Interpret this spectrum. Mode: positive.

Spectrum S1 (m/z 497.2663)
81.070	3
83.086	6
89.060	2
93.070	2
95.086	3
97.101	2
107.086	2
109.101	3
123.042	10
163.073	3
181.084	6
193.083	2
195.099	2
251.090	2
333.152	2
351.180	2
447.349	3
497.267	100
Composition C28H42KO5+; not identified further. Another ion of the same compound would help confirm this. RT 14.0 min.

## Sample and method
Organism: Penicillium
Instrument: Q Exactive
Preparation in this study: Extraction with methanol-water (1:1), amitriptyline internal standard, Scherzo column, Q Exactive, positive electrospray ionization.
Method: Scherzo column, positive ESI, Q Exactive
Extract: methanol-water (1:1)
Material: fungal Mycelia
Time: 1 month
Project: Tomato Endophyte Positive Mode
